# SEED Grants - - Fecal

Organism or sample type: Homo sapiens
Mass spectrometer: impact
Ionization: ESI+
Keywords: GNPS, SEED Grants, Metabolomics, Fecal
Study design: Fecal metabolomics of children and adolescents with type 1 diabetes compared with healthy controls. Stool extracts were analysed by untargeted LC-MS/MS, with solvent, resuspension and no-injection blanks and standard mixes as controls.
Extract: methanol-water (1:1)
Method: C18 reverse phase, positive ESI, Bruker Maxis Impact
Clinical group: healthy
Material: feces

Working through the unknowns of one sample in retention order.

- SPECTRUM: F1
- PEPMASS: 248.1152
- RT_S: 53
189.1011(0.072) [C9H11N5+•] 202.0732(0.331) [C9H8N5O+ (loss of C2H6O)] 203.0807(0.109) [C9H9N5O+•] 214.0732(0.123) [C10H8N5O+ (loss of CH6O)] 215.0809(0.643) [C10H9N5O+•] 216.0852(0.122) 217.0964(0.316) [C10H11N5O+•] 218.1038(0.123) [C10H12N5O+ (loss of CH2O)] 230.1041(0.616) [C11H12N5O+ (loss of H2O)] 248.1154(1.000) [C11H14N5O2+ precursor]
END
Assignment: C11H14N5O2+; most likely C11H13N5O2 as [M+H]+. No structure assigned. A better scan would help confirm this. Estimated probability 0.71.
Ranked candidates for C11H13N5O2 [M+H]+: 0.12 CC(CO)c1cn2c3nc[nH]c3c(=O)n(C)c2n1 (in silico); 0.88 none of these

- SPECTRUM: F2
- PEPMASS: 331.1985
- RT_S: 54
72.0806(0.168) [C4H10N+] 86.0965(0.280) [C5H12N+] 105.0335(0.248) [C7H5O+] 127.0862(0.108) [C6H11N2O+] 141.1024(0.162) [C7H13N2O+] 149.0605(1.000) [C9H9O2+] 169.0971(0.147) [C8H13N2O2+] 186.1244(0.179) [C8H16N3O2+] 199.0647(0.107) 217.0774(0.138)
END
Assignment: Ion formula probably C14H27N4O5+. Estimated probability 0.67.
Ranked candidates for C14H26N4O5 [M+H]+: 0.20 Asn-Val-Val, CC(C)C(NC(=O)C(NC(=O)C(N)CC(N)=O)C(C)C)C(=O)O; 0.80 none of these

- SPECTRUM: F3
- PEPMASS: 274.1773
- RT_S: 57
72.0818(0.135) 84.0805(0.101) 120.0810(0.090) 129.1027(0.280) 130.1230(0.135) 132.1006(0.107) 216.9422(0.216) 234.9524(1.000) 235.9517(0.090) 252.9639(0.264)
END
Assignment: Low-mass fragments fit 120.0810 C8H10N+, 84.0805 C5H10N+, 72.0818 C4H10N+.

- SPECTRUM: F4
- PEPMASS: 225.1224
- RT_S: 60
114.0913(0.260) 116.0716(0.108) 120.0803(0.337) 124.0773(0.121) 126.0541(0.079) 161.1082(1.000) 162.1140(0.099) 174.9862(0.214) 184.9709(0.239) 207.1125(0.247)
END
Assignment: Ion formula probably C9H18N2NaO3+. This spectrum alone may not be enough to confirm it. Some main peaks are unassigned, so the spectrum may be mixed.

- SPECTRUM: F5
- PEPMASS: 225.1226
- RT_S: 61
114.0926(0.364) [C6H12NO+] 120.0820(0.120) [C8H10N+] 124.0768(0.082) [C7H10NO+] 126.0561(0.127) [C6H8NO2+ (loss of C5H9NO)] 136.0755(0.070) [C8H10NO+ (loss of C3H7NO2)] 156.9771(0.088) 161.1088(1.000) [C10H13N2+ (loss of CH2O2 + H2O)] 174.9867(0.247) 184.9694(0.100) 207.1152(0.237) [C11H15N2O2+ (loss of H2O)]
END
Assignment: Ion formula probably C11H17N2O3+. This spectrum alone may not be enough to confirm it. Estimated probability 0.81.

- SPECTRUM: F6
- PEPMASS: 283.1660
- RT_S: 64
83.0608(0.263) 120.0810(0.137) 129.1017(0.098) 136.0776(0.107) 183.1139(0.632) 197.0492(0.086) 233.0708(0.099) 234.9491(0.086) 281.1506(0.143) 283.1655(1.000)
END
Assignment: Candidate ion formulas, none certain: C14H23N2O4+ (57% of fragment height). Low-mass fragments fit 136.0776 C8H10NO+, 120.0810 C8H10N+, 83.0608 C4H7N2+. Often a marker: 136.0776 (tyrosine immonium), 120.0810 (phenylalanine immonium); isomers are possible.

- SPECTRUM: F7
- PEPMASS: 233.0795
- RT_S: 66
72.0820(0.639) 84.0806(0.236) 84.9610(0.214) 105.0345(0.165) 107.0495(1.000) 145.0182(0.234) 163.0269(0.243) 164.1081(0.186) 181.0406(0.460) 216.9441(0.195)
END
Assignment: Low-mass fragments fit 84.0806 C5H10N+, 72.0820 C4H10N+. Often a marker: 84.0806 (lysine or pipecolate immonium); isomers are possible.

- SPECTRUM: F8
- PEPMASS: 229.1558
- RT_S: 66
70.0660(0.240) [C4H8N+] 72.0806(0.245) [C4H10N+] 86.0968(0.542) [C5H12N+] 105.0339(0.309) [C7H5O+] 114.0916(0.601) [C6H12NO+] 116.0714(1.000) [C5H10NO2+] 145.0171(0.161) 149.0615(0.247) 163.0287(0.159) 181.0376(0.111)
END
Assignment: C11H21N2O3+; most likely C11H20N2O3 as [M+H]+. No structure assigned. Class: Carboxylic acids and derivatives. Estimated probability 0.86.
Ranked candidates for C11H20N2O3 [M+H]+: 0.22 Leucylproline, CC(C)CC(N)C(=O)N1CCCC1C(=O)O; 0.05 H-Ile-Pro-OH, CCC(C)C(N)C(=O)N1CCCC1C(=O)O; 0.73 none of these

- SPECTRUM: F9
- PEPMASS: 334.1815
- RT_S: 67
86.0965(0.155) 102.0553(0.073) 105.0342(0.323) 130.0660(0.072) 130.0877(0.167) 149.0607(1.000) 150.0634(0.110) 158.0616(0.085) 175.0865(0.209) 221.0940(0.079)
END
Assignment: Candidate ion formulas, none certain: C14H28N3O4S+ (82% of fragment height). Low-mass fragments fit 130.0877 C6H12NO2+, 130.0660 C9H8N+, 102.0553 C4H8NO2+, 86.0965 C5H12N+. Often a marker: 86.0965 (leucine or isoleucine immonium); isomers are possible.

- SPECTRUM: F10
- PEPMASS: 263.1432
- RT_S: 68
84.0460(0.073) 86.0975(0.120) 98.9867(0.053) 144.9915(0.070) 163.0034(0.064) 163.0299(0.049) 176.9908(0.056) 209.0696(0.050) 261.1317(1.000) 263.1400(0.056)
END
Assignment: Low-mass fragments fit 86.0975 C5H12N+, 84.0460 C4H6NO+.

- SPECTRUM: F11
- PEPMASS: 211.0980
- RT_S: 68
84.9593(0.162) 105.0338(1.000) [C7H5O+] 127.0060(0.165) 145.0181(0.180) 149.0606(0.450) [C9H9O2+ (loss of C2H6O2)] 163.0287(0.271) 167.0495(0.115) 174.9845(0.099) 181.0396(0.400) 209.1290(0.137)
END
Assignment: C11H15O4+; most likely C11H14O4 as [M+H]+. No structure assigned. Estimated probability 0.79.
Ranked candidates for C11H14O4 [M+H]+: 0.35 2-(2-Hydroxyethoxy)ethyl benzoate, O=C(OCCOCCO)c1ccccc1; 0.65 none of these

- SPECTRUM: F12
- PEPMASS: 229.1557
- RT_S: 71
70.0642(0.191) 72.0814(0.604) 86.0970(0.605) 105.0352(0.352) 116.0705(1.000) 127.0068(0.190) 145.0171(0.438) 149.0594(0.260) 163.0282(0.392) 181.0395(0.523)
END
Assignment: C11H21N2O3+; most likely C11H20N2O3 as [M+H]+. No structure assigned.

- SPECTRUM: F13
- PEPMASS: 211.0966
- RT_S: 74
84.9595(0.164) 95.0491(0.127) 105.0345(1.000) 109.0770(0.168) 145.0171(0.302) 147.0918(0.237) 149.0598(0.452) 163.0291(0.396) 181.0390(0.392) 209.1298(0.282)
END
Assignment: Ion formula probably C11H15O4+. Some main peaks are unassigned, so the spectrum may be mixed.

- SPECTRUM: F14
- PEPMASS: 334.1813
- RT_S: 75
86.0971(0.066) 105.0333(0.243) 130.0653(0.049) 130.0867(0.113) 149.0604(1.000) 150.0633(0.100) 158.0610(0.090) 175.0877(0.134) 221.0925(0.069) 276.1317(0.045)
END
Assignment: Candidate ion formulas, none certain: C14H28N3O4S+ (73% of fragment height). Low-mass fragments fit 86.0971 C5H12N+.

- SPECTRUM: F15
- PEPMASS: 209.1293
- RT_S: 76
105.0344(1.000) [C7H5O+] 108.0685(0.292) [C6H8N2+•] 109.0765(0.316) [C6H9N2+] 145.0177(0.316) 147.0932(0.467) [C9H11N2+ (loss of C2H6O2)] 149.0594(0.390) [C9H9O2+ (loss of C2H8N2)] 163.0274(0.358) 174.9854(0.672) 184.9707(0.302) 209.1286(0.676) [C11H17N2O2+ precursor]
END
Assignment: Ion formula probably C11H17N2O2+. Estimated probability 0.80.

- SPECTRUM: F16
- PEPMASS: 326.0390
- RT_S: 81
207.1134(0.458) 233.0378(1.000) 246.0458(0.592) [C10H8N5OS+ (loss of CH4O2S)] 261.0322(0.626) [C10H7N5O2S+•] 264.0026(0.211) [C9H6N5OS2+ from *c1sc2nc3nc(N)[nH]c(=O)c3nc2c1SC] 279.0276(0.274) [C10H9N5OS2+•] 279.9956(0.842) [C9H6N5O2S2+ (loss of C2H6O)] 295.0221(0.398) [C10H9N5O2S2+•] 308.0260(0.545) 326.0400(0.469) [C11H12N5O3S2+ precursor]
END
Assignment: Likely Urothion, CSc1c(C(O)CO)sc2nc3nc(N)[nH]c(=O)c3nc12 (C11H11N5O3S2, [M+H]+). Estimated probability 0.76.
Ranked candidates for C11H11N5O3S2 [M+H]+: 0.76 Urothion, CSc1c(C(O)CO)sc2nc3nc(N)[nH]c(=O)c3nc12; 0.24 none of these

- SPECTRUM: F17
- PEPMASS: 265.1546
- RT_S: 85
103.0539(0.117) [C8H7+] 120.0812(1.000) [C8H10N+] 121.0870(0.060) 144.9921(0.079) 163.0040(0.063) 202.0201(0.055) 210.0434(0.101) 238.0390(0.096) 254.0340(0.088) 256.0485(0.075)
END
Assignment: C14H21N2O3+; most likely C14H20N2O3 as [M+H]+. No structure assigned. Class: Carboxylic acids and derivatives. Estimated probability 0.85.

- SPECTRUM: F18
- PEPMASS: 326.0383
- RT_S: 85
207.1146(0.363) 233.0369(1.000) [C9H7N5OS+•] 246.0450(0.757) [C10H8N5OS+ (loss of CH4O2S)] 260.0261(0.373) [C10H6N5O2S+ (loss of CH6OS)] 261.0320(0.510) [C10H7N5O2S+•] 264.0050(0.366) 279.9966(0.959) [C9H6N5O2S2+ (loss of C2H6O)] 282.0303(0.426) 308.0280(0.522) [C11H10N5O2S2+ (loss of H2O)] 326.0378(0.550) [C11H12N5O3S2+ precursor]
END
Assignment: Likely Urothion, CSc1c(C(O)CO)sc2nc3nc(N)[nH]c(=O)c3nc12 (C11H11N5O3S2, [M+H]+). Estimated probability 0.78.
Ranked candidates for C11H11N5O3S2 [M+H]+: 0.78 Urothion, CSc1c(C(O)CO)sc2nc3nc(N)[nH]c(=O)c3nc12; 0.22 none of these

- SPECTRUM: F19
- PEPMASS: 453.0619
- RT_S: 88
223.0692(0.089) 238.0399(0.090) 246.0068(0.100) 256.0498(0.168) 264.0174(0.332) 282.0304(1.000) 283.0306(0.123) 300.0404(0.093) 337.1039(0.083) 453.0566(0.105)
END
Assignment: Candidate ion formulas, none certain: C18H17N2O10S+ (89% of fragment height).

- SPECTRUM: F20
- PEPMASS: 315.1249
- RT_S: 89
70.0666(0.039) 86.0962(0.067) 105.0337(0.402) [C7H5O+ benzoyl] 149.0606(1.000) [C9H9O2+ from *CCOC(=O)c1ccccc1] 150.0634(0.078) 159.0668(0.079) [C7H11O4+] 162.0560(0.083) 216.1259(0.147) 282.0297(0.048) 294.9181(0.058)
END
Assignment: Likely Diethylene glycol dibenzoate, O=C(OCCOCCOC(=O)c1ccccc1)c1ccccc1 (C18H18O5, [M+H]+). A better scan would help confirm this. Estimated probability 0.74.
Ranked candidates for C18H18O5 [M+H]+: 0.74 Diethylene glycol dibenzoate, O=C(OCCOCCOC(=O)c1ccccc1)c1ccccc1; 0.26 none of these

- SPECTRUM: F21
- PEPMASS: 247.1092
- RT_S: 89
134.0606(0.119) [C8H8NO+] 144.0820(0.111) [C10H10N+] 156.0819(0.431) [C11H10N+ (loss of C2H5NO3)] 162.0562(1.000) [C9H8NO2+ (loss of C4H7NO)] 192.0329(0.127) 202.0201(0.126) 210.0465(0.240) 220.0283(0.302) 228.0546(0.209) 238.0392(0.232)
END
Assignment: C13H15N2O3+; most likely C13H14N2O3 as [M+H]+. No structure assigned. Estimated probability 0.85.
Ranked candidates for C13H14N2O3 [M+H]+: 0.07 O=C(O)C1Cc2c([nH]c3ccccc23)C(CO)N1; 0.04 NC1CCc2cccc3c2N(C1=O)C(C(=O)O)C3; 0.89 none of these

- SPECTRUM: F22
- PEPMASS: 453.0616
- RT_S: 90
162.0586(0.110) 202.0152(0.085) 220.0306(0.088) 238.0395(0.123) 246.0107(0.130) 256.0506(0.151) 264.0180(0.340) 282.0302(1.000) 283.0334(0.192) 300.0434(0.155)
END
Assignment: Candidate ion formulas, none certain: C18H17N2O10S+ (89% of fragment height).

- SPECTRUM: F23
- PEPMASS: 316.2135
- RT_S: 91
86.0970(0.066) [C5H12N+] 105.0344(0.408) [C7H5O+] 149.0605(1.000) [C9H9O2+] 150.0641(0.070) 159.0648(0.120) 162.0556(0.066) [C9H8NO2+] 173.1303(0.044) 216.1236(0.271) [C10H18NO4+] 282.0303(0.076) 316.2118(0.133) [C16H30NO5+ precursor]
END
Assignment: Tentatively COC(=O)CCC(=O)OCCN1C(C)(C)CC(O)CC1(C)C or a related isomer (C16H29NO5, [M+H]+). Estimated probability 0.52.
Ranked candidates for C16H29NO5 [M+H]+: 0.41 COC(=O)CCC(=O)OCCN1C(C)(C)CC(O)CC1(C)C; 0.07 C=C(CC(=O)OC)OOCCN1C(C)(C)CC(O)CC1(C)C; 0.05 COC(=O)CCC(=O)OCCN1C(C)(C)CCC(O)C1(C)C; 0.47 none of these

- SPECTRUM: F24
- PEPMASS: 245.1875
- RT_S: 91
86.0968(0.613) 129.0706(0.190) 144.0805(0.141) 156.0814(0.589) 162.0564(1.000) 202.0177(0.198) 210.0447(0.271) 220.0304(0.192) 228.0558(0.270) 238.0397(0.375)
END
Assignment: The ion is C12H25N2O3+. A better scan would help confirm this. Some main peaks are unassigned, so the spectrum may be mixed.

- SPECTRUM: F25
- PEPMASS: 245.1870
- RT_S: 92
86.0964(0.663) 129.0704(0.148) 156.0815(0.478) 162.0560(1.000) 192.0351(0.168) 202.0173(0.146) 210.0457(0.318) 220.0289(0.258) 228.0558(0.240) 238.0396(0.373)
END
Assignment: The ion is C12H25N2O3+. A better scan would help confirm this. Some main peaks are unassigned, so the spectrum may be mixed.

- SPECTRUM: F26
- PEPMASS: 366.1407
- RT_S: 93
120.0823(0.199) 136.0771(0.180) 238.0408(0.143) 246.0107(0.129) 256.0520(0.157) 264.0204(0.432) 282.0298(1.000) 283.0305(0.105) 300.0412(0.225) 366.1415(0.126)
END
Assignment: Low-mass fragments fit 136.0771 C8H10NO+, 120.0823 C8H10N+. Often a marker: 136.0771 (tyrosine immonium), 120.0823 (phenylalanine immonium); isomers are possible.

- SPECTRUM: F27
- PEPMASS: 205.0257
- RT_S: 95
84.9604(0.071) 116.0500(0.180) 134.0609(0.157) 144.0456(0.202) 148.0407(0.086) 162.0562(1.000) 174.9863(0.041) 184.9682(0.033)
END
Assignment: Probably not a sample metabolite as such: calcium adduct ion, CaC5H11NO5+. Estimated probability 0.64.

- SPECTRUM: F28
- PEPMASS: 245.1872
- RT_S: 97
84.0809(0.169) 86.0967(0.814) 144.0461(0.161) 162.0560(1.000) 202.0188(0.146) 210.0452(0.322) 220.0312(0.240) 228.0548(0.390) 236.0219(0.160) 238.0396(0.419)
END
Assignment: The ion is C12H25N2O3+. Some main peaks are unassigned, so the spectrum may be mixed.

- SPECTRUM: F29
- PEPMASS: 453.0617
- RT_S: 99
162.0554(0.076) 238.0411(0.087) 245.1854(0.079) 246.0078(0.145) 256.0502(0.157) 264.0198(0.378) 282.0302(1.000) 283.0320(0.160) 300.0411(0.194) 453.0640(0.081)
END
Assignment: Candidate ion formulas, none certain: C18H17N2O10S+ (92% of fragment height).

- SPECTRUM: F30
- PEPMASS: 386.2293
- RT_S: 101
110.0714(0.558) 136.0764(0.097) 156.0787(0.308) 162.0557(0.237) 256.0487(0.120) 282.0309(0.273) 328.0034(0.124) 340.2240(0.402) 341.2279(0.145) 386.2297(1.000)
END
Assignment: Candidate ion formulas, none certain: C18H32N3O6+ (47% of fragment height). Losses from the precursor: CH2O2 to 340.2240. Low-mass fragments fit 110.0714 C5H8N3+. Often a marker: 110.0714 (histidine immonium); isomers are possible.

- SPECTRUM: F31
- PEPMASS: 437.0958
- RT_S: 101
162.0569(0.183) [C9H8NO2+] 190.0520(0.060) [C10H8NO3+] 230.0428(1.000) [C10H9NNaO4+] 231.0452(0.209) 233.0803(0.121) 264.0192(0.079) 273.0269(0.055) 282.0309(0.337) 365.0728(0.067) 411.0805(0.102) [C18H16N2NaO8+ (loss of C2H2)]
END
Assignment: Ion formula probably C20H18N2NaO8+. Estimated probability 0.87.

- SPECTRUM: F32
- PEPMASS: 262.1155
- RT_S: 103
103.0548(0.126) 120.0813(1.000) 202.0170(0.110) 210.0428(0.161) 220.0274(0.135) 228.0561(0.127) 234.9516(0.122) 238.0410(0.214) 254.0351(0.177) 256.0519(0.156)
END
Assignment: Probably not a sample metabolite as such: calcium adduct ion, CaC10H24NO2S+. Estimated probability 0.53.

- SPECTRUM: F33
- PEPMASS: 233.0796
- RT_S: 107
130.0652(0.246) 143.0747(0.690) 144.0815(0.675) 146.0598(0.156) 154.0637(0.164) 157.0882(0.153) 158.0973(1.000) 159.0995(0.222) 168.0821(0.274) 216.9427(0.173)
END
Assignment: The ion is C11H14NaO4+. This ion alone may not settle the call. Some main peaks are unassigned, so the spectrum may be mixed.

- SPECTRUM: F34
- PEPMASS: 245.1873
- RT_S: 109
69.0692(0.095) [C5H9+] 84.0814(0.251) [C5H10N+] 86.0966(1.000) [C5H12N+] 102.0922(0.132) [C5H12NO+] 123.1154(0.059) 130.0866(0.128) [C6H12NO2+] 147.1122(0.050) 162.0541(0.064) 197.0712(0.070) 215.0817(0.071)
END
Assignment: C12H25N2O3+; most likely C12H24N2O3 as [M+H]+. No structure assigned. Class: Carboxylic acids and derivatives. A better scan would help confirm this. Estimated probability 0.84.
Ranked candidates for C12H24N2O3 [M+H]+: 0.06 Leucylleucine, CC(C)CC(N)C(=O)NC(CC(C)C)C(=O)O; 0.06 H-Leu-Ile-OH, CCC(C)C(NC(=O)C(N)CC(C)C)C(=O)O; 0.03 H-Ile-Leu-OH, CCC(C)C(N)C(=O)NC(CC(C)C)C(=O)O; 0.85 none of these
